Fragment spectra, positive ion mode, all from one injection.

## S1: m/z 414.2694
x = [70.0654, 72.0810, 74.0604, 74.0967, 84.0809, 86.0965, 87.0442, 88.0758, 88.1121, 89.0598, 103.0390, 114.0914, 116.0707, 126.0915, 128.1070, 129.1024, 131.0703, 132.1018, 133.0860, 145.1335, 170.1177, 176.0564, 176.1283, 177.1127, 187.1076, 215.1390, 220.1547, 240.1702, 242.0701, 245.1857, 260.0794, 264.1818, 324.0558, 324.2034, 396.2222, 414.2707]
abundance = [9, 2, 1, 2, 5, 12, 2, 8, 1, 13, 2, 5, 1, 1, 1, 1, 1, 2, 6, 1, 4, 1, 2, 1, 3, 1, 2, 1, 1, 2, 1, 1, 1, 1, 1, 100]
annotation = ["C4H8N+", "C4H10N+", "C3H8NO+", "C4H12N+", "C5H10N+", "C5H12N+", "C4H7O2+", "C4H10NO+", "C5H14N+", "C4H9O2+", "C4H7O3+", "C6H12NO+", "C5H10NO2+", "C7H12NO+", "C7H14NO+", "", "C6H11O3+", "C6H14NO2+", "", "", "C9H16NO2+", "", "C8H18NO3+", "C8H17O4+", "", "", "C10H22NO4+ (loss of C8H18O5)", "", "", "", "", "C12H26NO5+ (loss of C6H14O4)", "", "C14H30NO7+ (loss of C4H10O2)", "", "C18H40NO9+ precursor"]
Call: Best ion formula, uncertain: C18H40NO9+. Confidence 0.69. RT 2.3 min.
Structure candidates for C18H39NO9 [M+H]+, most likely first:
NCCOCCOCCOCCOCCOCCOCCOCCOCCO 30%
OCCOCCOCCNCCOCCOCCOCCOCCOCCO 16%
OCCOCCOCCOCCNCCOCCOCCOCCOCCO 10%
other 44%

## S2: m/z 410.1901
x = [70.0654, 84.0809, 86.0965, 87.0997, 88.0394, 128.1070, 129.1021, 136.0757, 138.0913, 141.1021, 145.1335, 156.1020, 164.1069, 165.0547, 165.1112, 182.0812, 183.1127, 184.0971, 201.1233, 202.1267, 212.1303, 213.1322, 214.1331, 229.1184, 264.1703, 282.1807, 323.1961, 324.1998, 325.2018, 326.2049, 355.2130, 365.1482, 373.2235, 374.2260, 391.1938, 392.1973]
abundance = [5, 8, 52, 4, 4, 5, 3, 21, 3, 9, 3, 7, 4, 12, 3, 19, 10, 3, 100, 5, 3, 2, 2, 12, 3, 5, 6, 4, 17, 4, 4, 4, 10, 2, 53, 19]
annotation = ["C4H8N+", "C5H10N+", "C5H12N+", "", "", "C7H14NO+", "", "C8H10NO+", "", "C7H13N2O+", "", "C8H14NO2+", "C10H14NO+", "C9H9O3+", "", "C9H12NO3+", "C9H15N2O2+", "", "C9H17N2O3+", "", "", "", "", "C10H17N2O4+ (loss of C9H11NO3)", "", "C14H24N3O3+ (loss of C5H4O4)", "C17H27N2O4+ (loss of C2HNO3)", "", "", "", "", "", "", "", "", ""]
Call: [M+H]+ of C19H27N3O7; a weak lead is Asp-Ile-Tyr, CCC(C)C(NC(=O)C(N)CC(=O)O)C(=O)NC(Cc1ccc(O)cc1)C(=O)O or something close to it. Likely class: Polypeptides. Confidence 0.52. RT 2.3 min.
Structure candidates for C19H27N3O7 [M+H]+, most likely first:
Asp-Ile-Tyr, CCC(C)C(NC(=O)C(N)CC(=O)O)C(=O)NC(Cc1ccc(O)cc1)C(=O)O 32%
Asp-Leu-Tyr, CC(C)CC(NC(=O)C(N)CC(=O)O)C(=O)NC(Cc1ccc(O)cc1)C(=O)O 8%
other 60%

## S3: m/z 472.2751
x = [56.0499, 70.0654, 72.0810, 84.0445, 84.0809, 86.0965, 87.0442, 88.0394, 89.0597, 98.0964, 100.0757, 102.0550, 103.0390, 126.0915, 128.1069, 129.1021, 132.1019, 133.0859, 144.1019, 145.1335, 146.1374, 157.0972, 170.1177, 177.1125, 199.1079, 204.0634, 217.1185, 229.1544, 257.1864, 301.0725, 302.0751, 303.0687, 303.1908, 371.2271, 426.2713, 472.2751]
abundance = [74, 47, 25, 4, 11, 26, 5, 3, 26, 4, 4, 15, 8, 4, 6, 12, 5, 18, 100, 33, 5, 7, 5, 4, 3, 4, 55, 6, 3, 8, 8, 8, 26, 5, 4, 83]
annotation = ["C3H6N+", "C4H8N+", "C4H10N+", "", "C5H10N+", "C5H12N+", "C4H7O2+", "", "C4H9O2+", "C6H12N+", "", "C4H8NO2+", "C4H7O3+", "", "C7H14NO+", "C6H13N2O+", "C6H14NO2+", "", "C7H14NO2+", "C7H17N2O+", "", "C7H13N2O2+", "C9H16NO2+", "", "", "", "C9H17N2O4+", "C11H21N2O3+", "", "", "", "", "C14H27N2O5+ (loss of C7H11N3O2)", "C17H31N4O5+ (loss of C4H7NO2)", "C20H36N5O5+ (loss of CH2O2)", "C21H38N5O7+ precursor"]
Call: Best ion formula, uncertain: C21H38N5O7+. Confidence 0.58. RT 2.3 min.
Structure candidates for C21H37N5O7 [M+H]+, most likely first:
C[N+](C)(C)CC(CC(=O)[O-])OC(=O)CN1CCN(CC(=O)O)CCN2CCN(CC1)CC2=O (in silico) 14%
other 86%

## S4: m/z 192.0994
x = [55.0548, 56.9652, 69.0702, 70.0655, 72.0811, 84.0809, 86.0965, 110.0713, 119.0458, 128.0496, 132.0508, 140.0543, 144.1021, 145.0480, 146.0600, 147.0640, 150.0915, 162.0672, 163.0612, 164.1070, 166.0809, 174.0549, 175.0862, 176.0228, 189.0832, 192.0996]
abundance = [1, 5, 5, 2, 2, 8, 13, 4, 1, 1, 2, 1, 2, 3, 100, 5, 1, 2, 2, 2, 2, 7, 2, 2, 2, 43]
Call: Ion formula C9H15NNaO2+; adduct and structure open. This ion alone may not settle the call. Some main peaks are unassigned, so the spectrum may be mixed. RT 2.3 min.

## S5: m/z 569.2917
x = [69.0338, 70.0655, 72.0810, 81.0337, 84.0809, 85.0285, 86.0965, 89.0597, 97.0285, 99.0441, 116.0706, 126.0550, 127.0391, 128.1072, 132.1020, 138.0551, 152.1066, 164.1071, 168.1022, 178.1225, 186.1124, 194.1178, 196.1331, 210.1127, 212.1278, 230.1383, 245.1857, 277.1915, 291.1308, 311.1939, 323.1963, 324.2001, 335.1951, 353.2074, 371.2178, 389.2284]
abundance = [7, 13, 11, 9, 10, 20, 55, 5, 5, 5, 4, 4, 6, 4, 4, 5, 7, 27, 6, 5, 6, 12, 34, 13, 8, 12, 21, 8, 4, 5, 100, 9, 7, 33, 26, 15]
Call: Precursor loses C6H12O6 to 389.2284, C12H20O10 to 245.1857. Small ions: 164.1071 C10H14NO+, 138.0551 C7H8NO2+, 127.0391 C6H7O3+, 97.0285 C5H5O2+, 86.0965 C5H12N+, 85.0285 C4H5O2+, 84.0809 C5H10N+, 81.0337 C5H5O+, 72.0810 C4H10N+, 70.0655 C4H8N+, 69.0338 C4H5O+. Often a marker: 86.0965 (leucine or isoleucine immonium); isomers are possible. No confident formula. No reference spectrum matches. RT 2.3 min.

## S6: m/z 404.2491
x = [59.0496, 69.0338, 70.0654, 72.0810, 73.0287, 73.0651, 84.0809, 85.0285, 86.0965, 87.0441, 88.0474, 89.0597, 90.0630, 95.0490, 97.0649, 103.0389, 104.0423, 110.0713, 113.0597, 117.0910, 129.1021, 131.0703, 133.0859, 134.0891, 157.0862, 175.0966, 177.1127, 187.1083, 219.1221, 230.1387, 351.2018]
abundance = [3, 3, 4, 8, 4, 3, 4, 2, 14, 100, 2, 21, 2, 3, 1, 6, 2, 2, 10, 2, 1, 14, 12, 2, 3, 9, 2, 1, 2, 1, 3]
annotation = ["", "", "C4H8N+", "C4H10N+", "C3H5O2+", "", "C5H10N+", "", "C5H12N+", "C4H7O2+", "", "C4H9O2+", "", "", "", "C4H7O3+", "", "", "C6H9O2+", "", "", "C6H11O3+", "", "", "", "C8H15O4+", "", "", "", "", ""]
Call: Best ion formula, uncertain: C16H38NO10+. This ion alone may not settle the call. Confidence 0.80. RT 2.3 min.

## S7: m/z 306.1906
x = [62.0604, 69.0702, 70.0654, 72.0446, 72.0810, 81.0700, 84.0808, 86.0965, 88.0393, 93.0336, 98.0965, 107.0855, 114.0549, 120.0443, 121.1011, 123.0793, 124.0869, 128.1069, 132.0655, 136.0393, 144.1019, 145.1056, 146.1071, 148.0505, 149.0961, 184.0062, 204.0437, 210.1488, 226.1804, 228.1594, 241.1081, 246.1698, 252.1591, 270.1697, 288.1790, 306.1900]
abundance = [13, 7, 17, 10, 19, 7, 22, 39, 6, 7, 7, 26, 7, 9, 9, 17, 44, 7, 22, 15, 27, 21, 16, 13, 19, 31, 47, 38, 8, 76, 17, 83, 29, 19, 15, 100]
annotation = ["C2H8NO+", "C5H9+", "C4H8N+", "C3H6NO+", "C4H10N+", "C6H9+", "C5H10N+", "C5H12N+", "C3H6NO2+", "C6H5O+", "C6H12N+", "C8H11+ (loss of C6H17NO6)", "C5H8NO2+ (loss of C9H20O4)", "C7H6NO+ (loss of C7H22O5)", "", "", "", "C7H14NO+ (loss of C7H14O5)", "C5H10NO3+ (loss of C9H18O3)", "C7H6NO2+ (loss of C7H22O4)", "C7H14NO2+ (loss of C7H14O4)", "", "", "", "C10H13O+ (loss of C4H15NO5)", "", "", "C12H20NO2+ (loss of C2H8O4)", "C13H24NO2+ (loss of CH4O4)", "C12H22NO3+ (loss of C2H6O3)", "", "C12H24NO4+ (loss of C2H4O2)", "C14H22NO3+ (loss of 3 H2O)", "C14H24NO4+ (loss of 2 H2O)", "C14H26NO5+ (loss of H2O)", "C14H28NO6+ precursor"]
Call: Best ion formula, uncertain: C14H28NO6+. Confidence 0.64. RT 2.3 min.

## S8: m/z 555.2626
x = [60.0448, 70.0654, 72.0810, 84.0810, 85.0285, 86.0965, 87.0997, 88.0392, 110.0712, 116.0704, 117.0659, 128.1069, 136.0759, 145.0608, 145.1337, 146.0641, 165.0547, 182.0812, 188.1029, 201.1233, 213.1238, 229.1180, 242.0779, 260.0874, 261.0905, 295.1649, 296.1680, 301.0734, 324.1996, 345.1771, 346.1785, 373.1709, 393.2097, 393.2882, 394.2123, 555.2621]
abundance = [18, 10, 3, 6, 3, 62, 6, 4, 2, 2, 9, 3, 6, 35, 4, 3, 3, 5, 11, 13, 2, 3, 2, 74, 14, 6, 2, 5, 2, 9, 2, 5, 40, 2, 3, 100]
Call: Precursor loses C6H10O5 to 393.2097. Small ions: 145.1337 C7H17N2O+, 145.0608 C5H9N2O3+, 136.0759 C8H10NO+, 117.0659 C4H9N2O2+, 88.0392 C3H6NO2+, 86.0965 C5H12N+, 84.0810 C5H10N+, 70.0654 C4H8N+, 60.0448 C2H6NO+. Often a marker: 86.0965 (leucine or isoleucine immonium); isomers are possible. No confident formula. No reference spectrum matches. RT 2.3 min.

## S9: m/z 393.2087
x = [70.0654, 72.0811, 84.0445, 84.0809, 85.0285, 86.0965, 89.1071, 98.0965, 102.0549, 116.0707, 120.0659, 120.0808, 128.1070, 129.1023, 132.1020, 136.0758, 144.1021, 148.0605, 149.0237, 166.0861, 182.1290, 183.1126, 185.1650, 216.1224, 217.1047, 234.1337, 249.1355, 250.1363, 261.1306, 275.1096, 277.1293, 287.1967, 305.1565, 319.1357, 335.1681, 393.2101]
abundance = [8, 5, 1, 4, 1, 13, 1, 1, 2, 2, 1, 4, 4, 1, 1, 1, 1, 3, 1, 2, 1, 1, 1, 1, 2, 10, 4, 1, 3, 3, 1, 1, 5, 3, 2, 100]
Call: Small ions: 144.1021 C7H14NO2+, 136.0758 C8H10NO+, 132.1020 C6H14NO2+, 129.1023 C6H13N2O+, 120.0808 C8H10N+, 120.0659 C4H10NO3+, 116.0707 C5H10NO2+, 102.0549 C4H8NO2+, 98.0965 C6H12N+, 89.1071 C4H13N2+, 86.0965 C5H12N+, 85.0285 C4H5O2+, 84.0809 C5H10N+, 84.0445 C4H6NO+, 72.0811 C4H10N+, 70.0654 C4H8N+. Often a marker: 120.0808 (phenylalanine immonium), 86.0965 (leucine or isoleucine immonium), 84.0809 (lysine or pipecolate immonium); isomers are possible. Candidate ion formulas, none certain: C14H29N6O7+ (100% of fragment height). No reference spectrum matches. RT 2.3 min.

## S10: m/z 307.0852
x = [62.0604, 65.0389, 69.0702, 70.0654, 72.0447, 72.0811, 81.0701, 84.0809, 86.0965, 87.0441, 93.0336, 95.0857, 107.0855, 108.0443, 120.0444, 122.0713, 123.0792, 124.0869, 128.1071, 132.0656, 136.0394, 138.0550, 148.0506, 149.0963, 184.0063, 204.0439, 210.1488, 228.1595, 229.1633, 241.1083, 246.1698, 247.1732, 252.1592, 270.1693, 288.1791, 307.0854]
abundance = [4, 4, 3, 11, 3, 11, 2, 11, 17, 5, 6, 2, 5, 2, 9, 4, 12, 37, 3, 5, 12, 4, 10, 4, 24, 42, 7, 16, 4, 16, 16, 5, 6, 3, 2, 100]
annotation = ["C2H8NO+", "C5H5+", "C5H9+", "C4H8N+", "C3H6NO+", "C4H10N+", "C6H9+", "C5H10N+", "", "C4H7O2+", "C6H5O+", "C7H11+", "C8H11+ (loss of C5H4N4O3S)", "C6H6NO+ (loss of C7H9N3O2S)", "C7H6NO+ (loss of C6H9N3O2S)", "C6H8N3+ (loss of C7H7NO3S)", "C6H9N3+•", "C6H10N3+ (loss of C7H5NO3S)", "", "C5H10NO3+ (loss of C8H5N3S)", "C7H6NO2+ (loss of C6H9N3OS)", "C7H8NO2+ (loss of C6H7N3OS)", "C7H6N3O+ (loss of C6H9NO2S)", "C10H13O+ (loss of C3H2N4O2S)", "C7H6NO3S+ (loss of C6H9N3)", "C6H10N3O3S+ (loss of C7H5N)", "", "", "", "C13H13N4O+ (loss of H2O2S)", "", "", "", "", "", "C13H15N4O3S+ precursor"]
Call: [M+H]+ of C13H14N4O3S; a weak lead is Cc1cc(C)nc(NS(=O)(=O)c2ccc(NC=O)cc2)n1 or something close to it. Likely class: Benzene and substituted derivatives. Confidence 0.51. RT 2.3 min.
Structure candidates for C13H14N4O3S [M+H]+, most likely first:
Cc1cc(C)nc(NS(=O)(=O)c2ccc(NC=O)cc2)n1 41%
formylsulfamethin, Cc1cc(NS(=O)(=O)c2ccc(NC=O)cc2)nc(C)n1 8%
C=Nc1ccc(S(=O)(=O)Nc2nc(C)cc(C)n2)cc1O (in silico) 3%
other 48%

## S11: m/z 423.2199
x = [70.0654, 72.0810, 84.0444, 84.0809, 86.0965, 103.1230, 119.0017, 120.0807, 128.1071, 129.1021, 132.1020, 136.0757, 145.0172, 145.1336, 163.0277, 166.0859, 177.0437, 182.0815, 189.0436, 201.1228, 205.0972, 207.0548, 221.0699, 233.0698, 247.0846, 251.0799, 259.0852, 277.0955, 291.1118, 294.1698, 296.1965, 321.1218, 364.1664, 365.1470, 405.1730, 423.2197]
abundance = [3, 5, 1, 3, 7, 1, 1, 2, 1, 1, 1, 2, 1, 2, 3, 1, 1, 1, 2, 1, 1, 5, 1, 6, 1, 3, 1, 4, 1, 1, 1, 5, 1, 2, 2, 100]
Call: Small ions: 145.1336 C7H17N2O+, 132.1020 C6H14NO2+, 128.1071 C7H14NO+, 120.0807 C8H10N+, 103.1230 C5H15N2+, 86.0965 C5H12N+, 84.0809 C5H10N+, 84.0444 C4H6NO+, 72.0810 C4H10N+, 70.0654 C4H8N+. Often a marker: 120.0807 (phenylalanine immonium), 86.0965 (leucine or isoleucine immonium), 84.0809 (lysine or pipecolate immonium); isomers are possible. No confident formula. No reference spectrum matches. RT 2.3 min.

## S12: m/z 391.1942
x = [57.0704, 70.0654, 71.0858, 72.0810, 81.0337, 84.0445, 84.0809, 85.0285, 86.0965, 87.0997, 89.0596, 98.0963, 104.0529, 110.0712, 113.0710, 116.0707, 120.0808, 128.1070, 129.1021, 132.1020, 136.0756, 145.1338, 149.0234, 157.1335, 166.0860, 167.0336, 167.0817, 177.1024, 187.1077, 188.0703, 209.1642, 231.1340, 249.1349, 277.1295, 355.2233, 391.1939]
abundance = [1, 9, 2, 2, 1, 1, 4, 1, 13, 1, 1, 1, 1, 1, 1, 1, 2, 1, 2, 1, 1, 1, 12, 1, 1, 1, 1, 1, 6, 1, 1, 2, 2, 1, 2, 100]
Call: Small ions: 167.0817 C8H11N2O2+, 145.1338 C7H17N2O+, 132.1020 C6H14NO2+, 120.0808 C8H10N+, 116.0707 C5H10NO2+, 113.0710 C5H9N2O+, 110.0712 C5H8N3+, 98.0963 C6H12N+, 89.0596 C4H9O2+, 86.0965 C5H12N+, 85.0285 C4H5O2+, 84.0809 C5H10N+, 84.0445 C4H6NO+, 81.0337 C5H5O+, 72.0810 C4H10N+, 71.0858 C5H11+, 70.0654 C4H8N+, 57.0704 C4H9+. Often a marker: 120.0808 (phenylalanine immonium), 86.0965 (leucine or isoleucine immonium), 84.0809 (lysine or pipecolate immonium); isomers are possible. No confident formula. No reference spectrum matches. RT 2.3 min.

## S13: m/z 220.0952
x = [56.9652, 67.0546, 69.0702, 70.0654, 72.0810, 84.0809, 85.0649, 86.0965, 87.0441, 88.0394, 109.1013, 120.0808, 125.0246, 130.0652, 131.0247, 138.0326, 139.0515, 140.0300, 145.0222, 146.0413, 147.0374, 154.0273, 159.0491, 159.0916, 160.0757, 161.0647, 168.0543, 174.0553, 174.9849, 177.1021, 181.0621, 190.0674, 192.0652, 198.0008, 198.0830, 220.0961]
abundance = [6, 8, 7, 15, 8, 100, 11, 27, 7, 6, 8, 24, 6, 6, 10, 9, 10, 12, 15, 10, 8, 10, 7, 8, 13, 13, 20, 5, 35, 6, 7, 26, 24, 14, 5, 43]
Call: Best ion formula, uncertain: C12H14NO3+. This ion alone may not settle the call. RT 2.4 min.

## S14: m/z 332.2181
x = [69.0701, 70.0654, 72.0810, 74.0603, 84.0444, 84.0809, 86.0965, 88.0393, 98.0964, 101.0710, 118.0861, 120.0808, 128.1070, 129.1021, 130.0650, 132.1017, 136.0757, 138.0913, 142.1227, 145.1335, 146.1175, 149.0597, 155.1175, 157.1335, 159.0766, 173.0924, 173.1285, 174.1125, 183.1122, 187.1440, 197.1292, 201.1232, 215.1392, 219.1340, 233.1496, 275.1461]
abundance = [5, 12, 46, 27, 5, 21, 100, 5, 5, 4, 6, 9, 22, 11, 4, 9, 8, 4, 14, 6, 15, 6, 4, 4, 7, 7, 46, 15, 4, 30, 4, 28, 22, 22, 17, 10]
annotation = ["C5H9+", "C4H8N+", "C4H10N+", "C3H8NO+", "C4H6NO+", "C5H10N+", "C5H12N+", "C3H6NO2+", "C6H12N+", "C4H9N2O+", "C5H12NO2+", "C8H10N+", "C7H14NO+", "C6H13N2O+", "C9H8N+", "C6H14NO2+", "C8H10NO+ (loss of C7H20N2O4)", "", "C8H16NO+ (loss of C7H14N2O4)", "C7H17N2O+ (loss of C8H13NO4)", "C7H16NO2+ (loss of C8H14N2O3)", "C9H9O2+ (loss of C6H21N3O3)", "C8H15N2O+ (loss of C7H15NO4)", "C8H17N2O+ (loss of C7H13NO4)", "C6H11N2O3+ (loss of C9H19NO2)", "C7H13N2O3+ (loss of C8H17NO2)", "C8H17N2O2+ (loss of C7H13NO3)", "C8H16NO3+ (loss of C7H14N2O2)", "", "C9H19N2O2+ (loss of C6H11NO3)", "", "C9H17N2O3+ (loss of C6H13NO2)", "C10H19N2O3+ (loss of C5H11NO2)", "C9H19N2O4+ (loss of C6H11NO)", "C10H21N2O4+ (loss of C5H9NO)", ""]
Call: Ion C15H30N3O5+, likely [M+H]+ of C15H29N3O5; structure open. Likely class: Polypeptides. Confidence 0.97. RT 2.4 min.
Structure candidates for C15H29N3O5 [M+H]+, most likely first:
Leu-Thr-Val, CC(C)CC(N)C(=O)NC(C(=O)NC(C(=O)O)C(C)C)C(C)O 7%
Val-Thr-Leu, CC(C)CC(NC(=O)C(NC(=O)C(N)C(C)C)C(C)O)C(=O)O 7%
other 86%

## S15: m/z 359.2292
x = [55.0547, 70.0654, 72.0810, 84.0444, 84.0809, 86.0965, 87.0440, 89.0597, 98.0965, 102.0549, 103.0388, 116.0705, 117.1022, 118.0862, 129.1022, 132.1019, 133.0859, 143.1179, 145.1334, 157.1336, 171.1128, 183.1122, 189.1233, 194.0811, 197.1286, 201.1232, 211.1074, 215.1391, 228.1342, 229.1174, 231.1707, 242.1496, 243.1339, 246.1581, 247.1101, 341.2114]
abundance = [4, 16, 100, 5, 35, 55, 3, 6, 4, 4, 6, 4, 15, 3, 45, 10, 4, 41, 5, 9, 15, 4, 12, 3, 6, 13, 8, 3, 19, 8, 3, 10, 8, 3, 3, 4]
annotation = ["", "C4H8N+", "C4H10N+", "C4H6NO+", "C5H10N+", "C5H12N+", "", "C4H9O2+", "C6H12N+", "C4H8NO2+", "C4H7O3+", "", "C5H13N2O+", "", "C6H13N2O+", "C6H14NO2+", "", "C7H15N2O+", "C7H17N2O+", "C8H17N2O+", "C8H15N2O2+ (loss of C8H16N2O3)", "C9H15N2O2+ (loss of C7H16N2O3)", "C8H17N2O3+ (loss of C8H14N2O2)", "", "C10H17N2O2+ (loss of C6H14N2O3)", "C9H17N2O3+ (loss of C7H14N2O2)", "C10H15N2O3+ (loss of C6H16N2O2)", "", "C10H18N3O3+ (loss of C6H13NO2)", "C10H17N2O4+ (loss of C6H14N2O)", "", "C11H20N3O3+ (loss of C5H11NO2)", "C11H19N2O4+ (loss of C5H12N2O)", "", "", ""]
Call: [M+H]+ of C16H30N4O5; a weak lead is Leu-Gln-Val, CC(C)CC(N)C(=O)NC(CCC(N)=O)C(=O)NC(C(=O)O)C(C)C or something close to it. Confidence 0.52. RT 2.4 min.
Structure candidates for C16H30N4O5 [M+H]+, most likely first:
Leu-Gln-Val, CC(C)CC(N)C(=O)NC(CCC(N)=O)C(=O)NC(C(=O)O)C(C)C 7%
Val-Gln-Ile, CCC(C)C(NC(=O)C(CCC(N)=O)NC(=O)C(N)C(C)C)C(=O)O 5%
Val-Gln-Leu, CC(C)CC(NC(=O)C(CCC(N)=O)NC(=O)C(N)C(C)C)C(=O)O 4%
other 84%

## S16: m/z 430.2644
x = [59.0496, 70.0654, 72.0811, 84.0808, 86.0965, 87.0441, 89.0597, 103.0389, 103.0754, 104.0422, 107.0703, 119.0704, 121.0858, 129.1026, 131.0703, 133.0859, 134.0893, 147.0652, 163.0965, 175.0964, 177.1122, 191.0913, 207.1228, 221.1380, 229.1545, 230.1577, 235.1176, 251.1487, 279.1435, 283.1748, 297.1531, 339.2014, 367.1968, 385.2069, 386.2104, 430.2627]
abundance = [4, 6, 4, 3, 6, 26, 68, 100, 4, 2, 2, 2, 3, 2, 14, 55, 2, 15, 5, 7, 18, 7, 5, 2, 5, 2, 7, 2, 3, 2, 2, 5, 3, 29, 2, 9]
annotation = ["", "", "", "", "", "C4H7O2+", "C4H9O2+", "C4H7O3+", "", "", "", "", "", "", "C6H11O3+", "", "", "C6H11O4+", "C7H15O4+", "C8H15O4+", "C8H17O4+", "C8H15O5+", "C9H19O5+", "", "", "", "C10H19O6+ (loss of C8H21NO4)", "", "", "", "", "C15H31O8+ (loss of C3H9NO2)", "", "C16H33O10+ (loss of C2H7N)", "", "C18H40NO10+ precursor"]
Call: Tentatively CCOC(=O)COCCOCCOCCOCCOCCOCCOCCO (C18H36O10, [M+NH4]+). Likely class: Carboxylic acids and derivatives. Confidence 0.68. RT 2.4 min.
Structure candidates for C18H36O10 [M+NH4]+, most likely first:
CCOC(=O)COCCOCCOCCOCCOCCOCCOCCO 68%
COC(=O)CCOCCOCCOCCOCCOCCOCCOCCO 5%
other 27%

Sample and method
Species: Homo sapiens
Acquired on: Q Exactive
Study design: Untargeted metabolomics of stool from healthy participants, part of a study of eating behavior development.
Material: stool
Method: C18 RP-UHPLC, Q Exactive, positive mode
Clinical group: healthy
Extract: ethanol-water (9:1)
Study: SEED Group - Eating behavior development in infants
Keywords: Metabolomics
Accession: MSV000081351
